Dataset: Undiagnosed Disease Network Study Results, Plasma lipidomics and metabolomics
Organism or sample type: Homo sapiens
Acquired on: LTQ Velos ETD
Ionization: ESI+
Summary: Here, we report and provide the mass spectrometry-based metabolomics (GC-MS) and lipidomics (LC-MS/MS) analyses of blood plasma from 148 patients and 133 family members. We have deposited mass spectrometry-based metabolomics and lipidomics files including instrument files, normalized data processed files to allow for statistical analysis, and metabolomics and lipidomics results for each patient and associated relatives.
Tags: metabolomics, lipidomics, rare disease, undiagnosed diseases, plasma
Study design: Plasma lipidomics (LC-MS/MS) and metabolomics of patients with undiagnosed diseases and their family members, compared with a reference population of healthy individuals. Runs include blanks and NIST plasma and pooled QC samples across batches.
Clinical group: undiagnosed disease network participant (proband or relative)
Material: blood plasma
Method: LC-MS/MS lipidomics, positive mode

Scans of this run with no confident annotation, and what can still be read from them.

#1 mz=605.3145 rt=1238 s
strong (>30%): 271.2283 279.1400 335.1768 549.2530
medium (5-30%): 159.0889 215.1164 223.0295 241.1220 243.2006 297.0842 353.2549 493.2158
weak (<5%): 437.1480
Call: Likely Bis (2,4-di-tert-butylphenyl) pentaerythritol diphosphite, CC(C)(C)c1ccc(OP2OCC3(CO2)COP(Oc2ccc(C(C)(C)C)cc2C(C)(C)C)OC3)c(C(C)(C)C)c1 (C33H50O6P2, [M+H]+). Likely class: Benzene and substituted derivatives. A better scan would help confirm this.
Peak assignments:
  223.0295 = C7H13O4P2+
  241.1220 = C16H17O2+
  335.1768 = C19H28O3P+
  549.2530 = C29H43O6P2+
Chance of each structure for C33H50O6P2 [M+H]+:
  Bis (2,4-di-tert-butylphenyl) pentaerythritol diphosphite, CC(C)(C)c1ccc(OP2OCC3(CO2)COP(Oc2ccc(C(C)(C)C)cc2C(C)(C)C)OC3)c(C(C)(C)C)c1 (73%)
  not listed (27%)

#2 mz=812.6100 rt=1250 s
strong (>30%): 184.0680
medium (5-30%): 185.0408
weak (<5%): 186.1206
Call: Tentative composition C46H85NO8P+. What was isolated is the M+2 isotope of that ion.

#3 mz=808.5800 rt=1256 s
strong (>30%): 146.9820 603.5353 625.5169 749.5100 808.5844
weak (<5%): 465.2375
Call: Tentative composition C44H84NNaO8P+. Likely class: Glycerophospholipids.
Peak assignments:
  146.9820 = C2H5NaO4P+
  603.5353 = C39H71O4+
  749.5100 = C41H75NaO8P+
  808.5844 = C44H84NNaO8P+ (precursor)

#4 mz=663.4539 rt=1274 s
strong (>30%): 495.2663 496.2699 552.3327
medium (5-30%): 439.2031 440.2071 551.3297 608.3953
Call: Likely Tris(2,4-di-tert-butylphenyl)phosphate, CC(C)(C)c1ccc(OP(=O)(Oc2ccc(C(C)(C)C)cc2C(C)(C)C)Oc2ccc(C(C)(C)C)cc2C(C)(C)C)c(C(C)(C)C)c1 (C42H63O4P, [M+H]+).

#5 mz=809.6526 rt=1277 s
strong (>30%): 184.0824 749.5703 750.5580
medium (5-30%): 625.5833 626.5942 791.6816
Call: Tentative composition C47H90N2O6P+. A better scan would help confirm this.

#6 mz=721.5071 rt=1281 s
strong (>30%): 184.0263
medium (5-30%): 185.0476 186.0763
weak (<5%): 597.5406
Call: Tentative composition C38H73O12+. A better scan would help confirm this. Much of the strong signal is not assigned to this ion.

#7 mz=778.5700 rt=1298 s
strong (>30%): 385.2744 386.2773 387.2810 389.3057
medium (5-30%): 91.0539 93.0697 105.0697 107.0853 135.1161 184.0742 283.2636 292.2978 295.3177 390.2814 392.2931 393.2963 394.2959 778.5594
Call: Small ions: 107.0853 C8H11+, 105.0697 C8H9+, 93.0697 C7H9+, 91.0539 C7H7+. Possible markers: 91.0539 (benzyl or tropylium).

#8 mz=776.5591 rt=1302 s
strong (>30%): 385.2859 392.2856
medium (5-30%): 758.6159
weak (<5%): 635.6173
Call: Tentative composition C45H79NO7P+.
Peak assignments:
  385.2859 = C22H42O3P+

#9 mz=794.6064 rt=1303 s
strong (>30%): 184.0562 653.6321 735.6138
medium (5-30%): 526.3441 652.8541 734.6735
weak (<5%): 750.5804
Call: Tentative composition C46H85NO7P+. A better scan would help confirm this.

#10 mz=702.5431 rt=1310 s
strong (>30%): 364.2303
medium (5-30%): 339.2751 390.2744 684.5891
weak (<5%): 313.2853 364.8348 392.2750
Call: Tentative composition C39H77NO7P+. A better scan would help confirm this.

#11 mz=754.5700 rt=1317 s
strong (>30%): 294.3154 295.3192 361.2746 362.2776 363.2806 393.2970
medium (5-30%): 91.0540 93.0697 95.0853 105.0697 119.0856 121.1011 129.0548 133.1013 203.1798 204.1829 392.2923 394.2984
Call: Small ions: 133.1013 C10H13+, 129.0548 C6H9O3+, 121.1011 C9H13+, 119.0856 C9H11+, 105.0697 C8H9+, 95.0853 C7H11+, 93.0697 C7H9+, 91.0540 C7H7+. Possible markers: 91.0540 (benzyl or tropylium).

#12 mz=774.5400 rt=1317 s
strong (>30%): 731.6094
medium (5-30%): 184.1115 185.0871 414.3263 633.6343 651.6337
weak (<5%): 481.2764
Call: Tentative composition C45H77NO7P+. A better scan would help confirm this. Much of the strong signal is not assigned to this ion.

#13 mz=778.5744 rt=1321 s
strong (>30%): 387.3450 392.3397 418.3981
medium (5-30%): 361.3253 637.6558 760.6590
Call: The ion is C45H81NO7P+. A better scan would help confirm this.

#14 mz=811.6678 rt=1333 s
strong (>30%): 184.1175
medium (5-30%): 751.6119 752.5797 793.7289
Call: Tentative composition C47H92N2O6P+. A better scan would help confirm this. Much of the strong signal is not assigned to this ion.

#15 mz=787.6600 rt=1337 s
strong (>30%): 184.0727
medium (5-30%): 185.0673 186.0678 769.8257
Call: A weak lead: SM 40:2;O2, C45H89N2O6P, [M+H]+. What was isolated is the M+2 isotope of that ion.

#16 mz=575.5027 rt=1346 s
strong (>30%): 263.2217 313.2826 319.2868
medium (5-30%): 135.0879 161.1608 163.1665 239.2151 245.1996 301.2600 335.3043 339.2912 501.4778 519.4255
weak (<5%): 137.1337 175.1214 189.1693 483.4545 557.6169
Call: The ion is C37H67O4+. A better scan would help confirm this.

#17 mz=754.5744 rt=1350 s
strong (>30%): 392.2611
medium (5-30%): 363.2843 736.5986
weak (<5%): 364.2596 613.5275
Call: Tentative composition C43H81NO7P+.

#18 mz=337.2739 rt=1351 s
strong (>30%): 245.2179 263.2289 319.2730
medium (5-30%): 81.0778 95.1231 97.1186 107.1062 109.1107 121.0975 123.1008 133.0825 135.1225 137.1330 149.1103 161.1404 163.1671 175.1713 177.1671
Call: Small ions: 161.1404 C6H17N4O+, 137.1330 C10H17+, 121.0975 C4H13N2O2+.

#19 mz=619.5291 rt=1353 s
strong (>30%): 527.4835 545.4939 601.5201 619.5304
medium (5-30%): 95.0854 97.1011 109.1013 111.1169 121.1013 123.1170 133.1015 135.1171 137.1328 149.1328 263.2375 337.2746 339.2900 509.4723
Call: Ion C39H71O5+, likely [M+H]+ of C39H70O5; structure open.
Peak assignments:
  95.0854 = C7H11+
  97.1011 = C7H13+
  109.1013 = C8H13+
  111.1169 = C8H15+
  121.1013 = C9H13+
  123.1170 = C9H15+
  133.1015 = C10H13+
  135.1171 = C10H15+
  137.1328 = C10H17+
  149.1328 = C11H17+
  263.2375 = C18H31O+
  337.2746 = C21H37O3+
  339.2900 = C21H39O3+
  509.4723 = C36H61O+
  527.4835 = C36H63O2+
  545.4939 = C36H65O3+
  601.5201 = C39H69O4+
  619.5304 = C39H71O5+ (precursor)

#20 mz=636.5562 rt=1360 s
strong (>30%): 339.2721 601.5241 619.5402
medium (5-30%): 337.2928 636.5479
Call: Tentative composition C39H74NO5+. Much of the strong signal is not assigned to this ion.

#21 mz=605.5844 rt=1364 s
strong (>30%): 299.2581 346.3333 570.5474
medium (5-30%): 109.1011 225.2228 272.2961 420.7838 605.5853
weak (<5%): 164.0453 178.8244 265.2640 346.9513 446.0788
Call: Reads as inorganic or metal-containing ion. A better scan would help confirm this.

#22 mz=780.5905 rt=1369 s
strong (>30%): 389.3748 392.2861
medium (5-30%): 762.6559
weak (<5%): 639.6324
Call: The ion is C45H83NO7P+. A better scan would help confirm this.

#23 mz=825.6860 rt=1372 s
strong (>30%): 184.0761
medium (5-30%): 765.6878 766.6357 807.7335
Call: Probably SM 43:3;O2, C48H93N2O6P, as [M+H]+. A better scan would help confirm this.
Peak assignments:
  184.0761 = C12H10NO+
  766.6357 = C45H87N2O5P+•

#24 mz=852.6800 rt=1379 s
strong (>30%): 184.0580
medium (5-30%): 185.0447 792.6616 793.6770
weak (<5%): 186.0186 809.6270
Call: Tentative composition C50H95NO7P+. A better scan would help confirm this.

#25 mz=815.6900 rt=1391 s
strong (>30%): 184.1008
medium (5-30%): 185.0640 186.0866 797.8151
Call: A weak lead: SM 42:2;O2, C47H93N2O6P, [M+H]+. What was isolated is the M+2 isotope of that ion.
